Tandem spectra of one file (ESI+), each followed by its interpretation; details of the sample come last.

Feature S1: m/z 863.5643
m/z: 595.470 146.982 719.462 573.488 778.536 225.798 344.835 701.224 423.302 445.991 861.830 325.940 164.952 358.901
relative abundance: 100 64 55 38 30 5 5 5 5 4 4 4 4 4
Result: Ion C45H84O13P+, likely [M+H]+ of C45H83O13P; structure open. A better scan would help confirm this. Estimated probability 0.71. Retention 1037 s.

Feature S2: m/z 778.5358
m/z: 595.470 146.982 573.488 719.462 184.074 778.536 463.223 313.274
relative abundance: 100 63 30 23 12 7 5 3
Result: Assigned ions: 719.462 C39H69NaO8P+, 463.223 C23H37NaO6P+, 146.982 C2H5NaO4P+. Tentative composition C42H78NNaO8P+. Estimated probability 0.51. Retention 1081 s.

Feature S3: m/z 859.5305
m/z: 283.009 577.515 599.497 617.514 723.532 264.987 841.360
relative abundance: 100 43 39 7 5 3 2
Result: Ion C43H81NaO13P+, likely [M+Na]+ of C43H81O13P; structure open. A better scan would help confirm this. Estimated probability 0.85. Retention 1004 s.

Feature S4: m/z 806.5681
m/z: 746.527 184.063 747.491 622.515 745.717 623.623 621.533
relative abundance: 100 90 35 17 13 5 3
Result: Tentative composition C46H81NO8P+. A better scan would help confirm this. Retention 1122 s.

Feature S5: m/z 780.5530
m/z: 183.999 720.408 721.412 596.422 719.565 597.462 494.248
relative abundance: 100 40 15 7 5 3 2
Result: Tentative composition C44H79NO8P+. A better scan would help confirm this. Retention 1034 s.

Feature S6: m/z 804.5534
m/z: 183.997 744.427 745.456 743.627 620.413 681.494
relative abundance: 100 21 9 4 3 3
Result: Tentative composition C46H79NO8P+. A better scan would help confirm this. Much of the strong signal is not assigned to this ion. Retention 996 s.

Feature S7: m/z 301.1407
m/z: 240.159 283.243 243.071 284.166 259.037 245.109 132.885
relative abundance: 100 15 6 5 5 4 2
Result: The ion is C16H22NaO4+. This ion alone may not settle the call. Much of the strong signal is not assigned to this ion. Retention 1012 s.

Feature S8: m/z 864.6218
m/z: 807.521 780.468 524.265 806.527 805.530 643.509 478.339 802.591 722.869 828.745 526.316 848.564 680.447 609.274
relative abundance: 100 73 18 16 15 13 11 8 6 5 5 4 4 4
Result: Tentative composition C46H90NO11S+. A better scan would help confirm this. Much of the strong signal is not assigned to this ion. Retention 1043 s.

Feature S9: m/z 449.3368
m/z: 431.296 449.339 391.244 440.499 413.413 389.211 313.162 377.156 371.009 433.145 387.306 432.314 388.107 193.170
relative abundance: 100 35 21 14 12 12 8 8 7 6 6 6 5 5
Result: Tentative composition C26H45N2O4+. A better scan would help confirm this. Much of the strong signal is not assigned to this ion. Retention 1004 s.

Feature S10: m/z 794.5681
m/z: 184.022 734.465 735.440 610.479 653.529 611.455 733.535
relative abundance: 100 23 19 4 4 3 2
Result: Tentative composition C45H81NO8P+. A better scan would help confirm this. Retention 1091 s.

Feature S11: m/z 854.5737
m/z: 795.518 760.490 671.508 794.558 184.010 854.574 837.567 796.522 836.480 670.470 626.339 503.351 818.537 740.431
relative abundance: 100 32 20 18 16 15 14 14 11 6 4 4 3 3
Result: Tentative composition C43H85NO13P+. This ion alone may not settle the call. Retention 1007 s.

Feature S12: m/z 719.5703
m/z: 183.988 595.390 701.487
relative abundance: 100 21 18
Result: Tentative composition C39H80N2O7P+. A better scan would help confirm this. Retention 1058 s.

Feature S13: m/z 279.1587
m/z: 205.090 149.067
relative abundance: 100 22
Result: Tentative composition C16H23O4+. Much of the strong signal is not assigned to this ion. Retention 1027 s.

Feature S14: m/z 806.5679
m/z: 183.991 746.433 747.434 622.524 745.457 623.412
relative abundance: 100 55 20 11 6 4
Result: Tentative composition C46H81NO8P+. Estimated probability 0.59. Retention 1086 s.

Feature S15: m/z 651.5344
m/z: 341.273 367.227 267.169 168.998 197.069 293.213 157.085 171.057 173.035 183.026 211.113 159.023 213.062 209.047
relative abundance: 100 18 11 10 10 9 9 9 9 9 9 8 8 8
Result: Tentative composition C43H71O4+. A better scan would help confirm this. Much of the strong signal is not assigned to this ion. Retention 993 s.

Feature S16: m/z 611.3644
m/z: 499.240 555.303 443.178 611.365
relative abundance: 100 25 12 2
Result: Fragment formulas: 555.303 C36H44O3P+, 499.240 C32H36O3P+, 443.178 C28H28O3P+. Tentative composition C40H52O3P+. Estimated probability 0.66. Retention 989 s.
Chance of each structure for C40H51O3P [M+H]+: CC(C)(C)c1ccc(OP(Oc2ccc(-c3ccccc3)cc2)Oc2ccc(C(C)(C)C)cc2C(C)(C)C)c(C(C)(C)C)c1 (in silico) (10%); other (90%)

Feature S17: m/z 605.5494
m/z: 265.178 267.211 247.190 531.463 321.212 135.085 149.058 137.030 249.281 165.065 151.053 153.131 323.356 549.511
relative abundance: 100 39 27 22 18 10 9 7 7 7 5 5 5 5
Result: The ion is C39H73O4+. A better scan would help confirm this. Retention 1120 s.

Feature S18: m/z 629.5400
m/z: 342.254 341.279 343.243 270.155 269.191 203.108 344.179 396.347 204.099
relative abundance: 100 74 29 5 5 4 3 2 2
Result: Tentative composition C41H71O4+. Retention 1019 s.

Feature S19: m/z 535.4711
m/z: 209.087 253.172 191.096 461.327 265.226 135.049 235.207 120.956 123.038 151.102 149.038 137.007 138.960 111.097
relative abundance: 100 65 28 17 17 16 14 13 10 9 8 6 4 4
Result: The ion is C34H63O4+. A better scan would help confirm this. Much of the strong signal is not assigned to this ion. Retention 1086 s.

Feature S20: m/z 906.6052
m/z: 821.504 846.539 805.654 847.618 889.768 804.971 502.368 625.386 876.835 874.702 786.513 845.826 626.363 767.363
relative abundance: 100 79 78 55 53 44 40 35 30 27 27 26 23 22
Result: Tentative composition C47H89NO13P+. This ion alone may not settle the call. Retention 1068 s.

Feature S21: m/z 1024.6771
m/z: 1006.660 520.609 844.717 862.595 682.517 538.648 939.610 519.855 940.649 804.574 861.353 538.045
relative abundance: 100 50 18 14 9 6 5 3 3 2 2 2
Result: Tentative composition C52H98NO18+. A better scan would help confirm this. Retention 1071 s.

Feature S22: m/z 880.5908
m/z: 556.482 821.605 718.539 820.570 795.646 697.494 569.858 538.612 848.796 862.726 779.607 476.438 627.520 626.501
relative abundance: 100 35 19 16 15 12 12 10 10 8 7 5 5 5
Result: Tentative composition C45H87NO13P+. A better scan would help confirm this. Retention 1032 s.

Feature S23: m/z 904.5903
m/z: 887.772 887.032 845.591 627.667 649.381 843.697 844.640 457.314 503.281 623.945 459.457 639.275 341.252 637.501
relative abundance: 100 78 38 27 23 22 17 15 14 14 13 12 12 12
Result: Main product ions: 845.591 C46H86O11P+, 459.457 C32H59O+. Tentative composition C47H87NO13P+. Much of the strong signal is not assigned to this ion. Retention 1027 s.

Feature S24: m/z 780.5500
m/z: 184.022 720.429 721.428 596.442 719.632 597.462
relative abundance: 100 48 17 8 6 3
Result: Tentative composition C44H79NO8P+. Retention 1066 s.

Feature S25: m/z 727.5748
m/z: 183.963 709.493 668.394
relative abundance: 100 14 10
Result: Tentative composition C41H80N2O6P+. A better scan would help confirm this. Much of the strong signal is not assigned to this ion. Retention 1033 s.

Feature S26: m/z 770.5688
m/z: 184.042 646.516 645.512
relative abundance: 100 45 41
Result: Tentative composition C43H81NO8P+. Retention 1097 s.

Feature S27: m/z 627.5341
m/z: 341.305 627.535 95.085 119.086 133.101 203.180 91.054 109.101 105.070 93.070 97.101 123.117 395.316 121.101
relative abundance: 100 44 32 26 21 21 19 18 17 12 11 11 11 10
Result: Fragments: 341.305 C21H41O3+, 203.180 C15H23+, 133.101 C10H13+, 119.086 C9H11+, 95.085 C7H11+, 91.054 C7H7+. Tentative composition C41H71O4+. Retention 1023 s.

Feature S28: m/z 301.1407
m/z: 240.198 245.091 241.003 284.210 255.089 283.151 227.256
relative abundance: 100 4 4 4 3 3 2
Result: The ion is C16H22NaO4+. This ion alone may not settle the call. Much of the strong signal is not assigned to this ion. Retention 1074 s.

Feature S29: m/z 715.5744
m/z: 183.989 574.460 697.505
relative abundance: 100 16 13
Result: Tentative composition C40H80N2O6P+. A better scan would help confirm this. Retention 1058 s.

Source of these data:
Acquired on: LTQ Velos ETD
Study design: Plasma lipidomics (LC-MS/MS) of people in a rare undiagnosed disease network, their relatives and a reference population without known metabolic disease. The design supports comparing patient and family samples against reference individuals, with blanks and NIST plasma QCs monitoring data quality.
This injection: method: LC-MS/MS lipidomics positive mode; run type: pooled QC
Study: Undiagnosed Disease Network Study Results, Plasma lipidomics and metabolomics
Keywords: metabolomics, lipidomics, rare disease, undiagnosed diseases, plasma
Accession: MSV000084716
